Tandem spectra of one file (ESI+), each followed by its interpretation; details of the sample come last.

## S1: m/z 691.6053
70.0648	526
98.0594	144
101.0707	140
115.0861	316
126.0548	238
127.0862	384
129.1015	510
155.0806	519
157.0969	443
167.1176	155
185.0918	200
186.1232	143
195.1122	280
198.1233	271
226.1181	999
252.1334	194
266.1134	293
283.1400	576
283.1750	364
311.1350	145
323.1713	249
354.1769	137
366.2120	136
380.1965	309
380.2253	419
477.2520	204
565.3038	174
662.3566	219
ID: Fragments with one fitting formula: 115.0861 C5H11N2O+, 101.0707 C4H9N2O+, 70.0648 C4H8N+. Often a marker: 70.0648 (proline immonium); isomers are possible. RT 2.8 min.

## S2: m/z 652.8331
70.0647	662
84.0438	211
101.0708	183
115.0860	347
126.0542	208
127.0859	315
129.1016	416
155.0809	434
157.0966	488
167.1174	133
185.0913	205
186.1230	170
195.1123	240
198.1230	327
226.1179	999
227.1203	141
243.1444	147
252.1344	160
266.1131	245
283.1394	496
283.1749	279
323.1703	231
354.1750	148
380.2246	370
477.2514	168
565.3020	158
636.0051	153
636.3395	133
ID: Fragments with one fitting formula: 115.0860 C5H11N2O+, 101.0708 C4H9N2O+, 70.0647 C4H8N+. Often a marker: 70.0647 (proline immonium); isomers are possible. RT 2.8 min.

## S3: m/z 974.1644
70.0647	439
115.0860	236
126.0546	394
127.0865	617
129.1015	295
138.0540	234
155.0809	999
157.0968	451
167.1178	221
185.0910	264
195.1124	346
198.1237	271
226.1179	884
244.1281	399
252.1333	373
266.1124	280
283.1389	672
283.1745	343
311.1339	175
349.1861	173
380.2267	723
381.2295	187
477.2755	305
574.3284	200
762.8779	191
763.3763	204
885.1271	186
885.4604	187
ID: Fragments with one fitting formula: 115.0860 C5H11N2O+, 70.0647 C4H8N+. Often a marker: 70.0647 (proline immonium); isomers are possible. RT 2.8 min.

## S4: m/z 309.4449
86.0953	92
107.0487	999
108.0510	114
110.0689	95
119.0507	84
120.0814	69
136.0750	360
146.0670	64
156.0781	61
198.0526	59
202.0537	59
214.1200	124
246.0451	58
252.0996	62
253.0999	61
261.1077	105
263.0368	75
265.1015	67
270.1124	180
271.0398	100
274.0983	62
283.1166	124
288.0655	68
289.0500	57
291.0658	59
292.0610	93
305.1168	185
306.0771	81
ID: Fragments with one fitting formula: 86.0953 C5H12N+. RT 3.0 min.

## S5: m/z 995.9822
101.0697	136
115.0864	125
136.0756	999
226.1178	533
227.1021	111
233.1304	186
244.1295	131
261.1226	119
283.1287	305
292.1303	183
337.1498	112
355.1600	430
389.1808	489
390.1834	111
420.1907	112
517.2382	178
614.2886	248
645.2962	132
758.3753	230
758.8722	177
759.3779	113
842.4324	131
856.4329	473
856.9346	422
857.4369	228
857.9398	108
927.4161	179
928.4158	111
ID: Fragments with one fitting formula: 115.0864 C5H11N2O+, 101.0697 C4H9N2O+. RT 3.9 min.

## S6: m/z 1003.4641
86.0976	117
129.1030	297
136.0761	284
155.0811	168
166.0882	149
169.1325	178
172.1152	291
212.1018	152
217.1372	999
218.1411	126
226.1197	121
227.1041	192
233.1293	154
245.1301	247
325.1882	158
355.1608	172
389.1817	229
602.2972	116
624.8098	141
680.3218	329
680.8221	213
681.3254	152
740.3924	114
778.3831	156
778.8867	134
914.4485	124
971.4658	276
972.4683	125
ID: Fragments with one fitting formula: 86.0976 C5H12N+. RT 4.2 min.

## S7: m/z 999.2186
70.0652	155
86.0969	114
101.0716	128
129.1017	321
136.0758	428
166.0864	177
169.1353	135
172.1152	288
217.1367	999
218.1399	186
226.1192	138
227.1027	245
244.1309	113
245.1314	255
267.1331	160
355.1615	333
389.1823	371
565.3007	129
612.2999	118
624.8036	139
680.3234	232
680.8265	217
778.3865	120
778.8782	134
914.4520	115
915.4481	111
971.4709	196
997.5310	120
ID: Fragments with one fitting formula: 169.1353 C9H17N2O+, 101.0716 C4H9N2O+, 86.0969 C5H12N+, 70.0652 C4H8N+. Often a marker: 70.0652 (proline immonium); isomers are possible. RT 4.2 min.

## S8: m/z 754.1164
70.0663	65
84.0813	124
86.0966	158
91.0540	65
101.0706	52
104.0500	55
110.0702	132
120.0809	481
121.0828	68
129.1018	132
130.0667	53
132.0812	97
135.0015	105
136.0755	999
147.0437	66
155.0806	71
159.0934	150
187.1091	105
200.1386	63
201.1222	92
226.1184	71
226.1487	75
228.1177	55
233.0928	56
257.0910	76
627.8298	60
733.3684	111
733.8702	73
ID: Fragments with one fitting formula: 132.0812 C9H10N+, 120.0809 C8H10N+, 104.0500 C7H6N+, 101.0706 C4H9N2O+, 86.0966 C5H12N+, 84.0813 C5H10N+, 70.0663 C4H8N+. Often a marker: 120.0809 (phenylalanine immonium), 86.0966 (leucine or isoleucine immonium); isomers are possible. RT 4.7 min.

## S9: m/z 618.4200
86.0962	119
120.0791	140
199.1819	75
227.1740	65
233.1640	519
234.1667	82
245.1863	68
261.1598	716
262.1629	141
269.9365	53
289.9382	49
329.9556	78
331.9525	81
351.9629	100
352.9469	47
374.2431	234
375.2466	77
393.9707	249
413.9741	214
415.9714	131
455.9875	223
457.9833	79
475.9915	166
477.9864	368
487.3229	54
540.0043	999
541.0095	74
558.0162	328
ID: C33H56N5O6+; most likely C33H55N5O6 as [M+H]+. No structure assigned. Some main peaks are unassigned, so the spectrum may be mixed. RT 4.9 min.

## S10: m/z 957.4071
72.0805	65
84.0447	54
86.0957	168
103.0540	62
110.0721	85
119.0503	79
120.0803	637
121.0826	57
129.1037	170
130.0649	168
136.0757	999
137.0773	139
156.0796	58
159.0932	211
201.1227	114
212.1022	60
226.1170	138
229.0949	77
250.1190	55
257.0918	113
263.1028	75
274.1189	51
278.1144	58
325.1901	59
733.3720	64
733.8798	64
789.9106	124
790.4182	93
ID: Fragments with one fitting formula: 129.1037 C6H13N2O+, 86.0957 C5H12N+, 84.0447 C4H6NO+, 72.0805 C4H10N+. Often a marker: 86.0957 (leucine or isoleucine immonium); isomers are possible. RT 5.3 min.

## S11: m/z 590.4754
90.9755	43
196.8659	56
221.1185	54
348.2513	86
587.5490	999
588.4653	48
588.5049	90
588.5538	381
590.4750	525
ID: Best ion formula, uncertain: C34H65NNaO5+. Some main peaks are unassigned, so the spectrum may be mixed. RT 10.5 min.

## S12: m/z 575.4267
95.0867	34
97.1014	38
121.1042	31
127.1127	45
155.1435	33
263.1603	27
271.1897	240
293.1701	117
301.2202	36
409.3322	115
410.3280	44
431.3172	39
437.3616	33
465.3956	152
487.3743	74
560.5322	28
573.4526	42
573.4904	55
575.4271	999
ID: C33H60NaO6+; most likely C33H60O6 as [M+Na]+. No structure assigned. This scan alone may not settle the call. (p = 0.89). RT 10.6 min.
Peak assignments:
575.4271: C33H60NaO6+ (precursor)
431.3172: C25H44NaO4+ loss of C8H16O2
293.1701: C15H26NaO4+
263.1603: C14H24NaO3+
155.1435: C10H19O+
127.1127: C8H15O+
97.1014: C7H13+
95.0867: C7H11+

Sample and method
Organism: Homo sapiens
Acquired on: maXis
Material: saliva
Time: time point 3
Extract: methanol
Method: Vials
Project: SEED - Saliva Metabolomics
Tags: SEED, Saliva
Accession: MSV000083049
